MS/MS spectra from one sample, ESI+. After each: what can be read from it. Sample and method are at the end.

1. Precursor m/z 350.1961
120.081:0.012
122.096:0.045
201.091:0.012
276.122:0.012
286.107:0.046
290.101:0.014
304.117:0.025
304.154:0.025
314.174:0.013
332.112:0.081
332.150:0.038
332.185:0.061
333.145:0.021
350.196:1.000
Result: Tentative composition C19H28NO5+. This scan alone may not settle the call. Eluted at 346 s.

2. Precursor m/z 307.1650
113.060:0.072 <C6H9O2+ (loss of C10H14N2O2)>
201.091:0.094 <C13H13O2+ (loss of C3H10N2O2)>
215.107:0.075 <C14H15O2+ (loss of C2H8N2O2)>
229.133:0.066 <C14H17N2O+ (loss of C2H6O3)>
247.108:0.122 <C13H15N2O3+ (loss of C3H8O)>
247.144:0.053 <C14H19N2O2+ (loss of C2H4O2)>
261.112:0.063 <C15H17O4+ (loss of CH6N2)>
261.123:0.081 <C14H17N2O3+ (loss of C2H6O)>
275.103:0.113
275.138:0.174
289.119:0.115
289.154:0.183 <C16H21N2O3+ (loss of H2O)>
290.102:0.055
307.164:1.000 <C16H23N2O4+ (precursor)>
Result: C16H23N2O4+; most likely C16H22N2O4 as [M+H]+. No structure assigned. Confidence 0.79. Eluted at 347 s.

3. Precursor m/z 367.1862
124.076:0.027 <C7H10NO+>
138.055:0.028 <C7H8NO2+>
187.075:0.028 <C12H11O2+ (loss of C6H16N2O4)>
201.091:0.039 <C13H13O2+ (loss of C5H14N2O4)>
203.107:0.028 <C13H15O2+ (loss of C5H12N2O4)>
233.128:0.187 <C13H17N2O2+ (loss of C5H10O4)>
285.112:0.037 <C17H17O4+ (loss of CH10N2O2)>
303.122:0.042 <C17H19O5+ (loss of CH8N2O)>
307.129:0.033 <C15H19N2O5+ (loss of C3H8O)>
321.097:0.029
335.124:0.049
349.142:0.086
349.175:0.028 <C18H25N2O5+ (loss of H2O)>
367.186:1.000 <C18H27N2O6+ (precursor)>
Result: Tentative composition C18H27N2O6+. Confidence 0.60. Eluted at 347 s.

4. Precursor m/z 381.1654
185.096:0.195 <C13H13O+ (loss of C5H12N2O6)>
213.091:0.180 <C14H13O2+ (loss of C4H12N2O5)>
229.086:0.215 <C14H13O3+ (loss of C4H12N2O4)>
243.102:0.161 <C15H15O3+ (loss of C3H10N2O4)>
271.097:0.188 <C16H15O4+ (loss of C2H10N2O3)>
275.092:0.160 <C15H15O5+ (loss of C3H10N2O2)>
289.107:0.184 <C16H17O5+ (loss of C2H8N2O2)>
321.145:0.188 <C16H21N2O5+ (loss of C2H4O2)>
331.130:0.196 <C17H19N2O5+ (loss of CH6O2)>
345.145:0.208 <C18H21N2O5+ (loss of 2 H2O)>
349.140:0.321 <C17H21N2O6+ (loss of CH4O)>
363.108:0.280
363.157:0.436
381.166:1.000 <C18H25N2O7+ (precursor)>
Result: The ion is C18H25N2O7+. Confidence 0.90. Eluted at 347 s.

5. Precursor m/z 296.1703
87.044:0.345 <C4H7O2+>
89.060:0.567 <C4H9O2+>
103.039:1.000 <C4H7O3+ (loss of C8H19NO4)>
131.070:0.313 <C6H11O3+ (loss of C6H15NO4)>
133.086:0.225 <C6H13O3+ (loss of C6H13NO4)>
147.065:0.154 <C6H11O4+ (loss of C6H15NO3)>
175.097:0.200 <C8H15O4+ (loss of C4H11NO3)>
177.112:0.152 <C8H17O4+ (loss of C4H9NO3)>
191.092:0.121 <C8H15O5+ (loss of C4H11NO2)>
251.149:0.080 <C11H23O6+ (loss of CH3NO)>
269.159:0.146 <C11H25O7+ (loss of HCN)>
278.138:0.092
279.144:0.236 <C12H23O7+ (loss of NH3)>
296.169:0.186 <C12H26NO7+ (precursor)>
Result: [M+NH4]+ of C12H22O7; best candidate, uncertain: 1,4,7,10,13,16-hexaoxacyclooctadecan-2-one, O=C1COCCOCCOCCOCCOCCO1. Confidence 0.66. Eluted at 347 s.
Candidates for C12H22O7 [M+NH4]+, with the chance of each: 1,4,7,10,13,16-hexaoxacyclooctadecan-2-one, O=C1COCCOCCOCCOCCOCCO1 (0.66); other (0.34)

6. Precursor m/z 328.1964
59.049:0.165 <C3H7O+>
87.044:0.028
89.060:0.281 <C4H9O2+>
103.039:0.045 <C4H7O3+>
117.055:1.000 <C5H9O3+>
133.086:0.167 <C6H13O3+ (loss of C7H17NO5)>
161.081:0.060 <C7H13O4+ (loss of C6H17NO4)>
177.112:0.057 <C8H17O4+ (loss of C5H13NO4)>
296.113:0.024
310.128:0.025
311.170:0.089 <C13H27O8+ (loss of NH3)>
Result: Likely COC(=O)COCCOCCOCCOCCOCCO (C13H26O8, [M+NH4]+). Likely class: Carboxylic acids and derivatives. Confidence 0.72. Eluted at 349 s.
Candidates for C13H26O8 [M+NH4]+, with the chance of each: COC(=O)COCCOCCOCCOCCOCCO (0.72); other (0.28)

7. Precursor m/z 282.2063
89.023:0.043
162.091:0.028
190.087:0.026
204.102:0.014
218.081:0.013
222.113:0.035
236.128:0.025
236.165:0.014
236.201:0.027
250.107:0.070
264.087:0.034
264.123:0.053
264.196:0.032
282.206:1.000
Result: The ion is C16H28NO3+. This scan alone may not settle the call. Eluted at 354 s.

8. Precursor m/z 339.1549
173.097:0.201 <C12H13O+ (loss of C4H10N2O5)>
201.091:0.174 <C13H13O2+ (loss of C3H10N2O4)>
229.087:0.157 <C14H13O3+ (loss of C2H10N2O3)>
251.140:0.149 <C13H19N2O3+ (loss of C3H4O3)>
261.124:0.218 <C14H17N2O3+ (loss of C2H6O3)>
275.092:0.158 <C15H15O5+ (loss of CH8N2O)>
275.128:0.170
276.123:0.152 <C15H18NO4+ (loss of CH5NO2)>
279.135:0.189 <C14H19N2O4+ (loss of C2H4O2)>
303.086:0.145
307.129:0.414 <C15H19N2O5+ (loss of CH4O)>
321.146:0.429
322.129:0.202 <C16H20NO6+ (loss of NH3)>
339.157:1.000 <C16H23N2O6+ (precursor)>
Result: The ion is C16H23N2O6+. Confidence 0.96. Eluted at 359 s.

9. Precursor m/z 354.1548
139.039:0.284 <C7H7O3+>
180.139:0.154 <C11H18NO+ (loss of C6H6O6)>
276.087:0.126 <C14H14NO5+ (loss of C3H10O2)>
290.103:0.299 <C15H16NO5+ (loss of C2H8O2)>
294.097:0.132 <C14H16NO6+ (loss of C3H8O)>
304.082:0.129
304.117:0.243 <C16H18NO5+ (loss of CH6O2)>
308.113:0.278 <C15H18NO6+ (loss of C2H6O)>
322.093:0.139
322.129:0.307 <C16H20NO6+ (loss of CH4O)>
336.107:0.663
336.144:0.725 <C17H22NO6+ (loss of H2O)>
336.182:0.123
354.152:1.000 <C17H24NO7+ (precursor)>
Result: C17H24NO7+; most likely C17H23NO7 as [M+H]+. No structure assigned. Confidence 0.84. Eluted at 361 s.

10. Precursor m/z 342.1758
59.049:0.121 <C3H7O+>
87.044:0.499 <C4H7O2+>
89.060:0.027
103.039:0.251 <C4H7O3+>
103.076:0.069 <C5H11O2+>
117.055:1.000 <C5H9O3+>
161.081:0.045 <C7H13O4+ (loss of C6H15NO5)>
264.123:0.025
279.124:0.029
292.118:0.026
306.133:0.025
307.118:0.057
324.110:0.026
324.145:0.077
Result: [M+NH4]+ of C13H24O9; best candidate, uncertain: COC(=O)COCCOCCOCCOCCOCC(=O)O. Likely class: Carboxylic acids and derivatives. Confidence 0.56. Eluted at 362 s.
Candidates for C13H24O9 [M+NH4]+, with the chance of each: COC(=O)COCCOCCOCCOCCOCC(=O)O (0.56); other (0.44)

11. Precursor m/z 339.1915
138.055:0.013
173.096:0.014 <C12H13O+ (loss of C5H14N2O4)>
229.095:0.012
234.112:0.018 <C13H16NO3+ (loss of C4H11NO2)>
251.139:0.303 <C13H19N2O3+ (loss of C4H8O2)>
261.124:0.017 <C14H17N2O3+ (loss of C3H10O2)>
264.147:0.012
265.155:0.075 <C14H21N2O3+ (loss of C3H6O2)>
293.150:0.025 <C15H21N2O4+ (loss of C2H6O)>
307.130:0.016
309.144:0.072 <C15H21N2O5+ (loss of C2H6)>
321.147:0.020
324.168:0.340 <C16H24N2O5+•>
339.191:1.000 <C17H27N2O5+ (precursor)>
Result: Tentative composition C17H27N2O5+. Confidence 0.79. Eluted at 364 s.

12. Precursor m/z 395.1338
122.071:0.839
227.107:0.668 <C15H15O2+ (loss of C4H8O7)>
229.086:0.726 <C14H13O3+ (loss of C5H10O6)>
243.102:0.772 <C15H15O3+ (loss of C4H8O6)>
271.096:0.896 <C16H15O4+ (loss of C3H8O5)>
289.107:0.658 <C16H17O5+ (loss of C3H6O4)>
317.102:0.766 <C17H17O6+ (loss of C2H6O3)>
331.118:0.878 <C18H19O6+ (loss of CH2O2 + H2O)>
349.127:0.683 <C18H21O7+ (loss of CH2O2)>
359.113:0.816 <C19H19O7+ (loss of 2 H2O)>
363.119:1.000
363.155:0.811
377.122:0.675 <C19H21O8+ (loss of H2O)>
377.137:0.764
Result: Tentative composition C19H23O9+. Confidence 0.84. Eluted at 367 s.

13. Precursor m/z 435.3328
113.023:0.116 <C5H5O3+>
114.091:0.621 <C6H12NO+>
120.081:0.125 <C8H10N+>
209.165:0.725 <C12H21N2O+>
226.192:0.126 <C12H24N3O+>
227.107:0.141 <C15H15O2+>
255.101:0.131
297.113:0.125
322.249:0.536 <C18H32N3O2+ (loss of C6H11NO)>
371.149:0.121
403.150:0.179
417.121:0.168
417.169:0.241
435.335:1.000 <C24H43N4O3+ (precursor)>
Result: C24H43N4O3+; most likely C24H42N4O3 as [M+H]+. No structure assigned. Confidence 0.75. Eluted at 371 s.

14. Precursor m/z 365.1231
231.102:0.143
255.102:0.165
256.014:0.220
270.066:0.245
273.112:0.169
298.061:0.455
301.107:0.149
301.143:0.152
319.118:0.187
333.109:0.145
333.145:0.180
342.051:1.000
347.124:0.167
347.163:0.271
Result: Tentative composition C18H21O8+. Another ion of the same compound would help confirm this. Eluted at 373 s.

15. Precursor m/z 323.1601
84.044:0.155 <C4H6NO+>
116.071:0.267 <C5H10NO2+>
120.081:0.938 <C8H10N+>
144.066:0.360 <C6H10NO3+ (loss of C10H13NO2)>
158.081:0.089 <C7H12NO3+ (loss of C9H11NO2)>
176.092:1.000 <C7H14NO4+ (loss of C9H9NO)>
189.091:0.067 <C12H13O2+ (loss of C4H10N2O3)>
217.086:0.082 <C13H13O3+ (loss of C3H10N2O2)>
263.139:0.080 <C14H19N2O3+ (loss of C2H4O2)>
277.106:0.083
291.134:0.069 <C15H19N2O4+ (loss of CH4O)>
305.115:0.075
305.151:0.076 <C16H21N2O4+ (loss of H2O)>
323.161:0.417 <C16H23N2O5+ (precursor)>
Result: [M+H]+ of C16H22N2O5; probably COC(=O)CCC(NC(=O)C(N)Cc1ccccc1)C(=O)OC or a near isomer. Likely class: Carboxylic acids and derivatives. Confidence 0.70. Eluted at 376 s.
Candidates for C16H22N2O5 [M+H]+, with the chance of each: COC(=O)CCC(NC(=O)C(N)Cc1ccccc1)C(=O)OC (0.70); other (0.30)

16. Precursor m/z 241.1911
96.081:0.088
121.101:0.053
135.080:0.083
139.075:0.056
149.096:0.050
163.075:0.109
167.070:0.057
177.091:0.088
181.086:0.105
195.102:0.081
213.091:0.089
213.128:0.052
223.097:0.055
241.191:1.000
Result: Tentative composition C13H25N2O2+. Eluted at 377 s.

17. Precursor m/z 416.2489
59.049:0.172 <C3H7O+>
87.044:0.041 <C4H7O2+>
89.060:0.350 <C4H9O2+>
103.039:0.047 <C4H7O3+>
117.055:1.000 <C5H9O3+>
133.086:0.228 <C6H13O3+>
161.081:0.103 <C7H13O4+>
177.112:0.088 <C8H17O4+>
335.113:0.043
353.123:0.042
381.118:0.060
381.155:0.033
399.223:0.059 <C17H35O10+ (loss of NH3)>
416.245:0.071 <C17H38NO10+ (precursor)>
Result: [M+NH4]+ of C17H34O10; a weak lead is COC(=O)COCCOCCOCCOCCOCCOCCOCCO or something close to it. Likely class: Carboxylic acids and derivatives. Confidence 0.52. Eluted at 377 s.
Candidates for C17H34O10 [M+NH4]+, with the chance of each: COC(=O)COCCOCCOCCOCCOCCOCCOCCO (0.38); other (0.62)

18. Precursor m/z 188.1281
79.054:0.068 <C6H7+ (loss of C3H11NO3)>
83.086:0.214 <C6H11+ (loss of C3H7NO3)>
93.070:0.212 <C7H9+ (loss of C2H9NO3)>
95.049:0.078 <C6H7O+ (loss of C3H11NO2)>
97.101:0.301 <C7H13+ (loss of C2H5NO3)>
107.086:0.487 <C8H11+ (loss of CH7NO3)>
111.080:0.104 <C7H11O+ (loss of C2H7NO2)>
124.112:0.123 <C8H14N+ (loss of CH2O2 + H2O)>
125.096:0.461 <C8H13O+ (loss of CH5NO2)>
135.080:0.616 <C9H11O+ (loss of 2 H2O + NH3)>
142.123:0.268 <C8H16NO+ (loss of CH2O2)>
153.091:0.946 <C9H13O2+ (loss of H2O + NH3)>
170.118:1.000 <C9H16NO2+ (loss of H2O)>
171.102:0.276 <C9H15O3+ (loss of NH3)>
Result: [M+H]+ of C9H17NO3; best candidate, uncertain: 9-amino-9-oxononanoic acid, NC(=O)CCCCCCCC(=O)O. Likely class: Fatty Acyls. Confidence 0.52. Eluted at 379 s.
Candidates for C9H17NO3 [M+H]+, with the chance of each: 9-amino-9-oxononanoic acid, NC(=O)CCCCCCCC(=O)O (0.52); 8-amino-7-oxononanoic acid, CC(N)C(=O)CCCCCC(=O)O (0.07); 8-amino-2-methyl-8-oxooctanoic acid, CC(CCCCCC(N)=O)C(=O)O (0.05); other (0.36)

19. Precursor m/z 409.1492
182.045:0.843
185.097:0.636 <C13H13O+>
201.091:0.651 <C13H13O2+>
229.122:0.655 <C15H17O2+ (loss of C5H8O7)>
231.102:0.612 <C14H15O3+ (loss of C6H10O6)>
243.102:0.615 <C15H15O3+ (loss of C5H10O6)>
285.112:0.933 <C17H17O4+ (loss of C3H8O5)>
303.123:0.626 <C17H19O5+ (loss of C3H6O4)>
327.123:0.699 <C19H19O5+ (loss of CH6O4)>
345.135:0.708
373.129:0.748 <C20H21O7+ (loss of 2 H2O)>
377.135:0.847
391.141:1.000
391.148:0.988
Result: Tentative composition C20H25O9+. Confidence 0.88. Eluted at 382 s.

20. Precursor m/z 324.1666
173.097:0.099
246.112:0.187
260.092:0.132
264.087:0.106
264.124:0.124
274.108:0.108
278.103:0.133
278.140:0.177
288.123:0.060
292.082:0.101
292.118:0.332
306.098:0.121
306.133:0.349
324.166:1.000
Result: Likely metal adduct ion. Confidence 0.64. Eluted at 383 s.

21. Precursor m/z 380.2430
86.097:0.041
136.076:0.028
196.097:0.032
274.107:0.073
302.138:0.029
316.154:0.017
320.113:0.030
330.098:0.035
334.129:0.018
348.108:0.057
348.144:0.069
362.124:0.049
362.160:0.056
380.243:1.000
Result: Fragments with one fitting formula: 136.076 C8H10NO+, 86.097 C5H12N+. Eluted at 384 s.

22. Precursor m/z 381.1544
173.096:0.972 <C12H13O+>
229.086:0.755 <C14H13O3+ (loss of C5H12O5)>
229.122:0.856 <C15H17O2+ (loss of C4H8O6)>
231.102:0.671 <C14H15O3+ (loss of C5H10O5)>
243.102:0.853 <C15H15O3+ (loss of C4H10O5)>
257.081:0.669
275.092:0.711 <C15H15O5+ (loss of C4H10O3)>
289.107:0.635 <C16H17O5+ (loss of C3H8O3)>
317.102:0.709 <C17H17O6+ (loss of C2H8O2)>
317.138:0.763 <C18H21O5+ (loss of CH2O2 + H2O)>
321.145:0.883
345.133:0.669 <C19H21O6+ (loss of 2 H2O)>
349.142:1.000
363.146:0.754
Result: C19H25O8+; most likely C19H24O8 as [M+H]+. No structure assigned. Confidence 0.94. Eluted at 387 s.

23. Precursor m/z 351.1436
157.102:0.464 <C12H13+ (loss of C6H10O7)>
201.091:0.380 <C13H13O2+ (loss of C5H10O5)>
213.091:0.404 <C14H13O2+ (loss of C4H10O5)>
217.086:0.409 <C13H13O3+ (loss of C5H10O4)>
227.107:0.344 <C15H15O2+ (loss of C3H8O5)>
231.102:0.357 <C14H15O3+ (loss of C4H8O4)>
241.122:0.313 <C16H17O2+ (loss of C2H6O5)>
259.097:0.326 <C15H15O4+ (loss of C3H8O3)>
273.112:0.354 <C16H17O4+ (loss of C2H6O3)>
291.134:0.330
305.137:0.490
315.121:0.495
319.129:1.000
333.134:0.440 <C18H21O6+ (loss of H2O)>
Result: C18H23O7+; most likely C18H22O7 as [M+H]+. No structure assigned. Confidence 0.93. Eluted at 390 s.

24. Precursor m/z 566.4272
96.081:0.071 <C6H10N+>
113.107:0.043 <C6H13N2+>
114.091:0.374 <C6H12NO+>
209.165:0.284 <C12H21N2O+>
226.192:0.096 <C12H24N3O+>
227.175:0.051 <C12H23N2O2+>
228.159:0.141 <C12H22NO3+>
322.249:0.219 <C18H32N3O2+>
339.276:0.055 <C18H35N4O2+>
341.244:0.049 <C18H33N2O4+>
435.333:0.164 <C24H43N4O3+ (loss of C6H13NO2)>
453.344:0.061 <C24H45N4O4+ (loss of C6H11NO)>
548.417:0.380 <C30H54N5O4+ (loss of H2O)>
566.428:1.000 <C30H56N5O5+ (precursor)>
Result: [M+H]+ of C30H55N5O5; best candidate, uncertain: O=C1CCCCCNC(=O)CCCCCNC(=O)CCCCCNC(=O)CCCCCNC(=O)CCCCCN1. Confidence 0.58. Eluted at 391 s.
Candidates for C30H55N5O5 [M+H]+, with the chance of each: O=C1CCCCCNC(=O)CCCCCNC(=O)CCCCCNC(=O)CCCCCNC(=O)CCCCCN1 (0.58); other (0.42)

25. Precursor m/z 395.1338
157.101:0.641 <C12H13+>
175.076:0.698 <C11H11O2+>
215.107:0.642 <C14H15O2+ (loss of C5H8O7)>
217.087:0.697 <C13H13O3+ (loss of C6H10O6)>
229.086:0.737 <C14H13O3+ (loss of C5H10O6)>
243.102:0.817 <C15H15O3+ (loss of C4H8O6)>
257.117:0.689 <C16H17O3+ (loss of C3H6O6)>
271.097:0.749 <C16H15O4+ (loss of C3H8O5)>
289.107:0.633 <C16H17O5+ (loss of C3H6O4)>
303.123:0.642 <C17H19O5+ (loss of C2H4O4)>
331.118:0.916 <C18H19O6+ (loss of CH2O2 + H2O)>
349.127:1.000
377.135:0.829
395.136:0.806 <C19H23O9+ (precursor)>
Result: C19H23O9+; most likely C19H22O9 as [M+H]+. No structure assigned. Confidence 0.92. Eluted at 394 s.

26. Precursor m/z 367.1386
189.092:0.507 <C12H13O2+ (loss of C6H10O6)>
201.092:0.529 <C13H13O2+ (loss of C5H10O6)>
215.107:0.532 <C14H15O2+ (loss of C4H8O6)>
229.123:0.566 <C15H17O2+ (loss of C3H6O6)>
231.102:0.626 <C14H15O3+ (loss of C4H8O5)>
243.102:0.659 <C15H15O3+ (loss of C3H8O5)>
257.117:0.729 <C16H17O3+ (loss of C2H6O5)>
261.112:0.504 <C15H17O4+ (loss of C3H6O4)>
303.122:0.867
321.133:0.556 <C17H21O6+ (loss of CH2O2)>
335.126:1.000
349.127:0.537 <C18H21O7+ (loss of H2O)>
349.142:0.569
367.137:0.692 <C18H23O8+ (precursor)>
Result: C18H23O8+; most likely C18H22O8 as [M+H]+. No structure assigned. Confidence 0.90. Eluted at 397 s.

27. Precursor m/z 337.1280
145.102:0.574 <C11H13+ (loss of C6H8O7)>
173.097:0.561 <C12H13O+ (loss of C5H8O6)>
185.097:0.620 <C13H13O+ (loss of C4H8O6)>
189.091:0.689 <C12H13O2+ (loss of C5H8O5)>
206.118:0.896
217.087:0.510 <C13H13O3+ (loss of C4H8O4)>
231.102:0.792 <C14H15O3+ (loss of C3H6O4)>
245.118:0.530 <C15H17O3+ (loss of C2H4O4)>
259.097:0.673 <C15H15O4+ (loss of C2H6O3)>
273.112:0.682 <C16H17O4+ (loss of CH2O2 + H2O)>
277.120:1.000
291.121:0.798
305.115:0.513
319.118:0.547 <C17H19O6+ (loss of H2O)>
Result: C17H21O7+; most likely C17H20O7 as [M+H]+. No structure assigned. Confidence 0.81. Eluted at 402 s.

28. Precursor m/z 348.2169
136.076:0.011 <C8H10NO+>
163.075:0.009 <C10H11O2+ (loss of C10H19NO2)>
176.144:0.046 <C12H18N+ (loss of C8H12O4)>
199.111:0.009 <C14H15O+ (loss of C6H15NO3)>
228.066:0.027
244.097:0.009
270.112:0.011
288.122:0.026
304.227:0.009 <C19H30NO2+ (loss of CO2)>
316.190:0.011 <C19H26NO3+ (loss of CH4O)>
330.097:0.009
330.131:0.042
330.207:0.026 <C20H28NO3+ (loss of H2O)>
348.217:1.000 <C20H30NO4+ (precursor)>
Result: C20H30NO4+; most likely C20H29NO4 as [M+H]+. No structure assigned. Confidence 0.82. Eluted at 405 s.

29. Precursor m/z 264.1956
58.065:0.047 <C3H8N+>
69.070:0.037 <C5H9+ (loss of C11H17NO2)>
91.054:0.467 <C7H7+ (loss of C9H19NO2)>
129.091:0.026 <C7H13O2+ (loss of C9H13N)>
149.060:0.033 <C9H9O2+ (loss of C7H17N)>
172.133:0.265 <C9H18NO2+ (loss of C7H8)>
176.071:0.032
176.107:0.027 <C11H14NO+ (loss of C5H12O)>
190.087:0.027
204.102:0.045
223.095:0.038
232.133:0.031
246.111:0.050
264.196:1.000 <C16H26NO2+ (precursor)>
Result: C16H26NO2+; most likely C16H26NO2 as [M]+. No structure assigned. Confidence 0.88. Eluted at 408 s.
Candidates, with the chance of each: COC(=O)CCCCC[N+](C)(C)Cc1ccccc1 as [M]+ (in silico) (0.21); methyl 6-[benzyl(ethyl)amino]hexanoate, CCN(CCCCCC(=O)OC)Cc1ccccc1 as [M+H]+ (0.09); other (0.70)

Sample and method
Listed for the study as a whole: Synechococcus, environmental samples
Mass spectrometer: Q Exactive
Preparation in this study: Positive mode LC-MS/MS on a Q Exactive; marine dissolved organic matter and algal extracts.
Study design: Interlaboratory comparison of LC-MS/MS profiling of marine dissolved organic matter and algal extracts. Samples from one lab were run in positive mode with replicate injections.
Sample metadata: method: positive mode MS/MS, Q Exactive
Project: DOM Interlab-LCMS 2021 - lab22
Repository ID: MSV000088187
